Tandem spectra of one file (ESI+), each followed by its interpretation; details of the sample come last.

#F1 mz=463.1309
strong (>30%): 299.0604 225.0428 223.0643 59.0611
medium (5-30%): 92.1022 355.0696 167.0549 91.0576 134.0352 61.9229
Tentative composition C23H22F3N2O3S+. (p = 0.77). Retention time: 110 s. CE 30.
Assigned peaks: 59.0611: C2H7N2+ | 91.0576: C4H11S+ | 167.0549: C6H12FO2S+ | 299.0604: C14H12F3NOS+• | 355.0696: C19H10F3N2O2+

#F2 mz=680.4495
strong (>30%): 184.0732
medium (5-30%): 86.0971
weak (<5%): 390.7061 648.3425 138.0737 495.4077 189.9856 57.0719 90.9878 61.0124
Tentative composition C34H67NO10P+. Likely class: Glycerophospholipids. (p = 0.77). Retention time: 113 s. CE 30.
Assigned peaks: 86.0971: C5H12N+ | 184.0732: C5H15NO4P+

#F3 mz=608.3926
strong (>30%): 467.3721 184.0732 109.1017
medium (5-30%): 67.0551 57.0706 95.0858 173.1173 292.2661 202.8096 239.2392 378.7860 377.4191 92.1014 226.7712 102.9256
Tentative composition C30H59NO9P+. This scan alone may not settle the call. (p = 0.80). Retention time: 114 s. CE 30.
Assigned peaks: 57.0706: C4H9+ | 67.0551: C5H7+ | 95.0858: C7H11+ | 109.1017: C8H13+ | 173.1173: C9H17O3+ | 184.0732: C5H15NO4P+

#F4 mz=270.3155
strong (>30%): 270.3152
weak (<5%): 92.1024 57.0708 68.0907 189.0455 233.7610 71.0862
Composition C18H40N+; not identified further. Retention time: 115 s. CE 30.

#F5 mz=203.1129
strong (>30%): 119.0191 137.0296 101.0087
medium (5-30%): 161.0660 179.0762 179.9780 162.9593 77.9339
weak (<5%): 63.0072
Likely magnesium adduct ion: MgC8H19O4+. (p = 0.80). Retention time: 112 s. CE 30.

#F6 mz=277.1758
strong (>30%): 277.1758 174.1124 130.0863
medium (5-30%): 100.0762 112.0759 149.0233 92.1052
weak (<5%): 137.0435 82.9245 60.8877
Tentative composition C12H25N2O5+. (p = 0.81). Retention time: 113 s. CE 30.
Assigned peaks: 100.0762: C5H10NO+ | 112.0759: C6H10NO+ | 130.0863: C6H12NO2+ | 149.0233: C8H5O3+ | 174.1124: C8H16NO3+ | 277.1758: C12H25N2O5+ (precursor)

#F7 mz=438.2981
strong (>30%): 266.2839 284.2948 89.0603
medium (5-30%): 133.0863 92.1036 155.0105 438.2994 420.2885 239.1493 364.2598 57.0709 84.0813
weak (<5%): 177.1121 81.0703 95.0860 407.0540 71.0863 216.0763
Composition C21H45NO6P+; not identified further. Likely class: Glycerophospholipids. This scan alone may not settle the call. (p = 0.98). Retention time: 113 s. CE 30.
Assigned peaks: 57.0709: C4H9+ | 81.0703: C6H9+ | 84.0813: C5H10N+ | 155.0105: C3H8O5P+ | 284.2948: C18H38NO+ | 420.2885: C21H43NO5P+ | 438.2994: C21H45NO6P+ (precursor)

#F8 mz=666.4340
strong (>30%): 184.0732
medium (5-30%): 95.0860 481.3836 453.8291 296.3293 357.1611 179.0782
A weak lead: PC 25:1;O2, C33H64NO10P, [M+H]+. (p = 0.51) The spectrum may be mixed. Retention time: 111 s. CE 30.
Assigned peaks: 95.0860: C7H11+ | 184.0732: C5H15NO4P+ | 481.3836: C29H54O3P+

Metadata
Sample origin: Homo sapiens
Acquired on: Thermo Q Exactive Orbitrap
This injection: material: cultured CD34+-derived reticulocytes; extract: MeOH:MeCN:H2O (5:3:2); method: lipidomics, positive mode
Project: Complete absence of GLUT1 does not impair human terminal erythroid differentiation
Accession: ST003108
